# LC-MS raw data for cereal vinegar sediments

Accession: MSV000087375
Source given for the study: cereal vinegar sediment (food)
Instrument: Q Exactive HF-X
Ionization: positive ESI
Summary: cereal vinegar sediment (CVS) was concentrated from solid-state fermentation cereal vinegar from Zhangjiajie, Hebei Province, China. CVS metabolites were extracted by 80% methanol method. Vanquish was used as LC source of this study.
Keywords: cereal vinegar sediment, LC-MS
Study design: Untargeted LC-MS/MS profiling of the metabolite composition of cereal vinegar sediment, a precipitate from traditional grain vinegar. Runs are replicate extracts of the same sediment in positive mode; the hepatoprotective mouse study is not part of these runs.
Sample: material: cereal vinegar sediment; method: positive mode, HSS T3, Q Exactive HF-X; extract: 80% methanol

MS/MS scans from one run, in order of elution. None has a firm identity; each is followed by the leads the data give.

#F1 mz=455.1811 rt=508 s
    455.181  1000 (precursor)
    311.139  375 (C18H19N2O3+ (C6H8O4 lost))
    70.066  348 (C4H8N+)
    437.242  304
    86.097  250 (C5H12N+)
    419.163  188 (C24H23N2O5+ (2 H2O lost))
    293.129  146 (C18H17N2O2+ (C6H10O5 lost))
    110.072  133
    291.135  132 (C15H19N2O4+ (C9H8O3 lost))
    72.081  123 (C4H10N+)
Best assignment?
Best ion formula, uncertain: C24H27N2O7+. Confidence 0.53.

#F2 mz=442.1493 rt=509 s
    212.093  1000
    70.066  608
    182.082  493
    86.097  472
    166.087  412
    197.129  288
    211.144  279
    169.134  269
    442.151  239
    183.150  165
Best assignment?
Fragments with one fitting formula: 169.134 C9H17N2O+, 86.097 C5H12N+, 70.066 C4H8N+. Often a marker: 86.097 (leucine or isoleucine immonium), 70.066 (proline immonium); isomers are possible. No formula scored well. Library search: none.

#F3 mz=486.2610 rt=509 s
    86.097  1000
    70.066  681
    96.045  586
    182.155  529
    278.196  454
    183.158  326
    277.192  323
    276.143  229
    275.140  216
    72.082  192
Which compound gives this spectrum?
Fragments with one fitting formula: 96.045 C5H6NO+, 86.097 C5H12N+, 70.066 C4H8N+. Often a marker: 86.097 (leucine or isoleucine immonium), 70.066 (proline immonium); isomers are possible. No formula scored well. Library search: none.

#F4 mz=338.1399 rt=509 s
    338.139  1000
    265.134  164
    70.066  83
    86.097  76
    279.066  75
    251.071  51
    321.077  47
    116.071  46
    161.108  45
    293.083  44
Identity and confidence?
Precursor loses C2H7N to 293.083. Fragments with one fitting formula: 161.108 C10H13N2+, 116.071 C5H10NO2+, 86.097 C5H12N+, 70.066 C4H8N+. Often a marker: 86.097 (leucine or isoleucine immonium), 70.066 (proline immonium); isomers are possible. No formula scored well. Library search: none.

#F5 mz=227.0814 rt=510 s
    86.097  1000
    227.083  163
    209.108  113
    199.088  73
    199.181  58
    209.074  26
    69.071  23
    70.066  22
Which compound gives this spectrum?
Best ion formula, uncertain: C13H11N2O2+. A better scan would help confirm this. Some main peaks are unassigned, so the spectrum may be mixed.

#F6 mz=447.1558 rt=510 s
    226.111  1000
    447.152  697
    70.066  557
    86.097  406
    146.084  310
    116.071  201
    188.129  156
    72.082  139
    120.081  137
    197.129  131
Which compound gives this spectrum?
Fragments with one fitting formula: 120.081 C8H10N+, 116.071 C5H10NO2+, 86.097 C5H12N+, 72.082 C4H10N+, 70.066 C4H8N+. Often a marker: 86.097 (leucine or isoleucine immonium), 70.066 (proline immonium); isomers are possible. No formula scored well. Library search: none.

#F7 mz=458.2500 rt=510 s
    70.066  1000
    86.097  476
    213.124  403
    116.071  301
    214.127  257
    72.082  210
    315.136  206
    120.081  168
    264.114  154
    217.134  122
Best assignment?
Fragments with one fitting formula: 120.081 C8H10N+, 116.071 C5H10NO2+, 86.097 C5H12N+, 72.082 C4H10N+, 70.066 C4H8N+. Often a marker: 120.081 (phenylalanine immonium), 86.097 (leucine or isoleucine immonium), 70.066 (proline immonium); isomers are possible. No formula scored well. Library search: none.

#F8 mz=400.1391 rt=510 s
    70.066  1000 (C4H8N+)
    86.097  960 (C5H12N+)
    140.071  577 (C7H10NO2+)
    241.119  536
    195.114  533
    72.082  449 (C4H10N+)
    150.092  419 (C9H12NO+)
    116.071  371 (C5H10NO2+)
    244.098  369 (C14H14NO3+ (C7H8O4 lost))
    177.055  339 (C10H9O3+)
Annotation?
Best ion formula, uncertain: C21H22NO7+. Confidence 0.57.

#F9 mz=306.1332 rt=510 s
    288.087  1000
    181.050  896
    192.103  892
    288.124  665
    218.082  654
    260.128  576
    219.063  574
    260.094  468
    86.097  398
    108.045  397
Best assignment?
Precursor loses H2O to 288.124, CH2O2 to 260.128, C2H6O to 260.094. Fragments with one fitting formula: 108.045 C6H6NO+, 86.097 C5H12N+. Often a marker: 86.097 (leucine or isoleucine immonium); isomers are possible. No formula scored well. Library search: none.

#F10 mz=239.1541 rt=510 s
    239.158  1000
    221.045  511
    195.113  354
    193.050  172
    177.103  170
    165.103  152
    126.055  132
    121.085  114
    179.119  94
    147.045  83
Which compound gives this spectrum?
No formula scored well. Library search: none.

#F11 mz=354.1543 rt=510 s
    86.097  1000 (C5H12N+)
    116.071  879 (C5H10NO2+)
    126.056  819 (C6H8NO2+)
    177.055  709 (C10H9O3+ (C7H15NO4 lost))
    70.066  707 (C4H8N+)
    190.087  678 (C11H12NO2+ (C6H12O5 lost))
    211.145  566
    207.114  557
    149.060  498 (C9H9O2+)
    72.082  496 (C4H10N+)
What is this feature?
Ion C17H24NO7+, likely [M+H]+ of C17H23NO7; structure open. Confidence 0.83.

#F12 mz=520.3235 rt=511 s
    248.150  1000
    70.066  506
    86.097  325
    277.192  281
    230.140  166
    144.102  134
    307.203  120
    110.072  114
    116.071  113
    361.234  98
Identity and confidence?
Fragments with one fitting formula: 144.102 C7H14NO2+, 116.071 C5H10NO2+, 110.072 C5H8N3+, 86.097 C5H12N+, 70.066 C4H8N+. Often a marker: 86.097 (leucine or isoleucine immonium), 70.066 (proline immonium); isomers are possible. No formula scored well. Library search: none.

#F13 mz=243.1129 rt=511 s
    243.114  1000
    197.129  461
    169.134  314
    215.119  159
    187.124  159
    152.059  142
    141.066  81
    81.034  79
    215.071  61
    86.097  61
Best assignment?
Best ion formula, uncertain: C14H15N2O2+. A better scan would help confirm this.

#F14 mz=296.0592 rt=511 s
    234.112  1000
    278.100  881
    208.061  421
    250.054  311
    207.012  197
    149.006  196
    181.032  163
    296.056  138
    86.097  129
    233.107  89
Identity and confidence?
Fragments with one fitting formula: 86.097 C5H12N+. No formula scored well. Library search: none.

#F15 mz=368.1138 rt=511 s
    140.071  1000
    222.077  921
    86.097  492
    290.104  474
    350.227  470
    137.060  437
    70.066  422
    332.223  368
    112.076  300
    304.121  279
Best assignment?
Tentative formulas, best first: C20H18NO6+ (71% of fragment height); C15H23NNaO6S+ (75% of fragment height). Top candidate: [M+H]+ of C20H17NO6. Assuming C20H18NO6+: main product ions: 222.077 C11H12NO4+, 140.071 C7H10NO2+, 137.060 C8H9O2+, 112.076 C6H10NO+, 70.066 C4H8N+. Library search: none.

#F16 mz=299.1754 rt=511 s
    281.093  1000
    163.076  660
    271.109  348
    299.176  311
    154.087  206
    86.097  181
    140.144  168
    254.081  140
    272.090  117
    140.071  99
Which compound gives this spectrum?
Best ion formula, uncertain: C18H23N2O2+. This ion alone may not settle the call.

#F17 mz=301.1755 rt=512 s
    116.071  1000 (C5H10NO2+ (C9H15NO3 lost))
    158.118  461 (C8H16NO2+ (C6H9NO3 lost))
    70.066  292 (C4H8N+)
    227.119  274
    86.097  266 (C5H12N+)
    273.125  214
    255.114  190
    144.102  166 (C7H14NO2+ (C7H11NO3 lost))
    99.045  133 (C5H7O2+)
    257.129  126
Annotation?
Ion C14H25N2O5+, likely [M+H]+ of C14H24N2O5; structure open. Likely class: Carboxylic acids and derivatives. Confidence 0.85.

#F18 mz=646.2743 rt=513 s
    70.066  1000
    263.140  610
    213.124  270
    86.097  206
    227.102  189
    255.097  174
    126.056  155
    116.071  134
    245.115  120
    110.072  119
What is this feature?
Fragments with one fitting formula: 126.056 C6H8NO2+, 116.071 C5H10NO2+, 110.072 C5H8N3+, 86.097 C5H12N+, 70.066 C4H8N+. Often a marker: 86.097 (leucine or isoleucine immonium), 70.066 (proline immonium); isomers are possible. No formula scored well. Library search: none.

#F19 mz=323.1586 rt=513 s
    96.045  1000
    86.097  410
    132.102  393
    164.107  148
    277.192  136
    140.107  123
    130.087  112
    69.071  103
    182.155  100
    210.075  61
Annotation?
Fragments with one fitting formula: 164.107 C10H14NO+, 140.107 C8H14NO+, 132.102 C6H14NO2+, 130.087 C6H12NO2+, 96.045 C5H6NO+, 86.097 C5H12N+, 69.071 C5H9+. Often a marker: 86.097 (leucine or isoleucine immonium); isomers are possible. No formula scored well. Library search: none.

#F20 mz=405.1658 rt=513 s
    70.066  1000 (C4H8N+)
    177.055  954 (C10H9O3+)
    97.029  285 (C5H5O2+)
    86.097  261 (C5H12N+)
    130.087  232 (C6H12NO2+)
    72.082  226 (C4H10N+)
    262.191  207
    321.145  161 (C16H21N2O5+ (C4H4O2 lost))
    293.150  155 (C15H21N2O4+ (C5H4O3 lost))
    162.091  151 (C10H12NO+)
What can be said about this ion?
Ion C20H25N2O7+, likely [M+H]+ of C20H24N2O7; structure open. Confidence 0.81.

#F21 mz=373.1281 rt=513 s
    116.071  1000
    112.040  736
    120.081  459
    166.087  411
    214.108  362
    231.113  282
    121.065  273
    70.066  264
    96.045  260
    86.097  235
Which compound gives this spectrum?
Fragments with one fitting formula: 121.065 C8H9O+, 120.081 C8H10N+, 116.071 C5H10NO2+, 112.040 C5H6NO2+, 96.045 C5H6NO+, 86.097 C5H12N+, 70.066 C4H8N+. Often a marker: 120.081 (phenylalanine immonium), 86.097 (leucine or isoleucine immonium), 70.066 (proline immonium); isomers are possible. No formula scored well. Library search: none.

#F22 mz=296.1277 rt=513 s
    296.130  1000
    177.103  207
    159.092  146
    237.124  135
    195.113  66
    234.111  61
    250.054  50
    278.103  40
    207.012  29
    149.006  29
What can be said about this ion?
Fragments with one fitting formula: 159.092 C10H11N2+. Often a marker: 159.092 (tryptophan immonium); isomers are possible. No formula scored well. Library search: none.

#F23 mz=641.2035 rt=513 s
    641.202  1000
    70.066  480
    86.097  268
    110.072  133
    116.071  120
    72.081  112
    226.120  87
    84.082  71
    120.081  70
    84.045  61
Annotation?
Fragments with one fitting formula: 120.081 C8H10N+, 116.071 C5H10NO2+, 110.072 C5H8N3+, 86.097 C5H12N+, 84.082 C5H10N+, 84.045 C4H6NO+, 72.081 C4H10N+, 70.066 C4H8N+. Often a marker: 110.072 (histidine immonium), 86.097 (leucine or isoleucine immonium), 70.066 (proline immonium); isomers are possible. No formula scored well. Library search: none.

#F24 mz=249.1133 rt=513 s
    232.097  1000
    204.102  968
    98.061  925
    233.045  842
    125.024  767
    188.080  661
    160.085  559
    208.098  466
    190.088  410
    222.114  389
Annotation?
Fragments with one fitting formula: 125.024 C6H5O3+, 98.061 C5H8NO+. No formula scored well. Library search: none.

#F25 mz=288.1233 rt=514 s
    288.124  1000 (precursor)
    243.150  369
    270.113  154
    86.097  150 (C5H12N+)
    229.098  146
    260.092  137 (C14H14NO4+ (C2H4 lost))
    131.049  128 (C9H7O+ (C7H11NO3 lost))
    242.082  124 (C14H12NO3+ (C2H6O lost))
    84.045  109 (C4H6NO+)
    270.078  104
Annotation?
Best ion formula, uncertain: C16H18NO4+. Confidence 0.70.

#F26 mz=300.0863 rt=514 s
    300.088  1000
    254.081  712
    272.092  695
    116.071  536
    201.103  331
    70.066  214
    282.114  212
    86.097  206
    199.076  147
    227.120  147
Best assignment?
Best ion formula, uncertain: C16H14NO5+.

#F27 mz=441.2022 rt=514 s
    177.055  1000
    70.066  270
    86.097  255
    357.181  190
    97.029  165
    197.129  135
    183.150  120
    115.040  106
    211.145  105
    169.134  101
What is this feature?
Tentative formulas, best first: C24H29N2O6+ (93% of fragment height). Top candidate: [M+H]+ of C24H28N2O6. Assuming C24H29N2O6+: fragments: 357.181 C20H25N2O4+, 211.145 C11H19N2O2+, 197.129 C10H17N2O2+, 183.150 C10H19N2O+, 177.055 C10H9O3+, 169.134 C9H17N2O+, 115.040 C5H7O3+, 97.029 C5H5O2+, 86.097 C5H12N+, 70.066 C4H8N+. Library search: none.

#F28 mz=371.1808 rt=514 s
    323.198  1000
    164.108  679 (C10H14NO+)
    196.134  419 (C11H18NO2+ (C6H9NO5 lost))
    210.113  409 (C11H16NO3+ (C6H11NO4 lost))
    212.129  390 (C11H18NO3+ (C6H9NO4 lost))
    86.097  219 (C5H12N+)
    277.192  180
    81.034  153 (C5H5O+)
    353.164  148
    353.215  140
Annotation?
Best ion formula, uncertain: C17H27N2O7+. This ion alone may not settle the call. Confidence 0.74.

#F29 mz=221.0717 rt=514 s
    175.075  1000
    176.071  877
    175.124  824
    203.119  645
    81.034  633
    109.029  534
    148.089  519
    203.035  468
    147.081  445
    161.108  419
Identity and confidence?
Fragments with one fitting formula: 81.034 C5H5O+. No formula scored well. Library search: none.

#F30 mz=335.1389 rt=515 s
    244.100  1000 (C17H12N2+•)
    317.093  881
    289.098  513 (C18H13N2O2+ (C2H6O lost))
    243.092  168 (C17H11N2+ (C3H8O3 lost))
    299.083  161
    273.103  144 (C18H13N2O+ (C2H6O2 lost))
    307.107  143
    271.087  136 (C18H11N2O+ (C2H8O2 lost))
    272.095  118 (C18H12N2O+•)
    245.105  85
Annotation?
Best ion formula, uncertain: C20H19N2O3+. Confidence 0.68.

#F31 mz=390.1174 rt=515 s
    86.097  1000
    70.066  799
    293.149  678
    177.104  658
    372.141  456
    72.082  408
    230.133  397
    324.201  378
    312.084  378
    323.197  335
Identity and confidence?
Fragments with one fitting formula: 86.097 C5H12N+, 72.082 C4H10N+, 70.066 C4H8N+. Often a marker: 86.097 (leucine or isoleucine immonium), 70.066 (proline immonium); isomers are possible. No formula scored well. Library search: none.

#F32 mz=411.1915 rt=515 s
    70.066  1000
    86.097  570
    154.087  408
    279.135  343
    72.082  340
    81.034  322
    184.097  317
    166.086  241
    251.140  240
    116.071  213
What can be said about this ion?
Fragments with one fitting formula: 154.087 C8H12NO2+, 116.071 C5H10NO2+, 86.097 C5H12N+, 81.034 C5H5O+, 70.066 C4H8N+. Often a marker: 86.097 (leucine or isoleucine immonium), 70.066 (proline immonium); isomers are possible. Tentative formulas, best first: C23H27N2O5+ (72% of fragment height). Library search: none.

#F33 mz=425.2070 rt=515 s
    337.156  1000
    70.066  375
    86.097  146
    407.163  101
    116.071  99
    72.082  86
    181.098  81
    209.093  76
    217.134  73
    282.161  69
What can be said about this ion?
Fragments with one fitting formula: 116.071 C5H10NO2+, 86.097 C5H12N+. No formula scored well. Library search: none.

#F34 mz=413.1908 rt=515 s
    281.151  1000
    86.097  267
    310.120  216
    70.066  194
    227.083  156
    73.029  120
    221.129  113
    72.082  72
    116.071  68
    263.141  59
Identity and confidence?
Precursor loses C5H8O4 to 281.151. Fragments with one fitting formula: 116.071 C5H10NO2+, 86.097 C5H12N+, 73.029 C3H5O2+, 70.066 C4H8N+. Often a marker: 86.097 (leucine or isoleucine immonium), 70.066 (proline immonium); isomers are possible. No formula scored well. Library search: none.
